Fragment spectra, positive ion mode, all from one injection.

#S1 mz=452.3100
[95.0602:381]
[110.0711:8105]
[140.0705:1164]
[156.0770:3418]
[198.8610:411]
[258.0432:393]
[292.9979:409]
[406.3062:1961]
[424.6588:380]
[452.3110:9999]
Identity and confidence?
Likely formula C24H41N3O5 ([M+H]+, ion C24H42N3O5+). Confidence 0.73. It comes off at 4.0 min.
Structure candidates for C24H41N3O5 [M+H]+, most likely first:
  O=C(O)CCCCCCCCCCCCCCCCC(=O)NC(Cc1cnc[nH]1)C(=O)O (in silico) 0.22
  not listed 0.78
Peaks:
  452.3110 precursor
  406.3062 C23H40N3O3+ (CH2O2 lost)
  156.0770 C6H10N3O2+
  140.0705 C7H10NO2+
  110.0711 C5H8N3+
  95.0602 C5H7N2+

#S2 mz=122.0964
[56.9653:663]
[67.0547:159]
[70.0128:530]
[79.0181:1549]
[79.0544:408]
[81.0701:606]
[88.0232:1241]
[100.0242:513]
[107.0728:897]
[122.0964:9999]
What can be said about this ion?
The ion is C8H12N+. It comes off at 4.1 min.

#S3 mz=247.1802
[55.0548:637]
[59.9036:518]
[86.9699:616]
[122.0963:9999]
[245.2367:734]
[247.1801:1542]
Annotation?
Likely formula C15H22N2O ([M+H]+, ion C15H23N2O+). Confidence 0.90. It comes off at 4.1 min.
Structure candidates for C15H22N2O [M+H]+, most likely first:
  1-cyclohexyl-3-(4-ethylphenyl)urea, CCc1ccc(NC(=O)NC2CCCCC2)cc1 0.22
  3-cyclohexyl-1-methyl-1-(2-methylphenyl)urea, Cc1ccccc1N(C)C(=O)NC1CCCCC1 0.05
  Piquindone, CCc1c(C)[nH]c2c1C(=O)C1CN(C)CCC1C2 0.04
  not listed 0.69
Peaks:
  247.1801 precursor
  122.0963 C8H12N+
  55.0548 C4H7+

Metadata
Source: Rattus
Acquired on: Q Exactive
Preparation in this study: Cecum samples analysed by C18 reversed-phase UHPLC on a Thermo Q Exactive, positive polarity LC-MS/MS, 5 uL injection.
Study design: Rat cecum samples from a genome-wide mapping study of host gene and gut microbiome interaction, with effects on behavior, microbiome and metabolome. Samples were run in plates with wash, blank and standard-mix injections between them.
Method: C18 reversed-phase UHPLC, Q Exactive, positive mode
Material: cecum
Project: SEED - Rat Cecum
Repository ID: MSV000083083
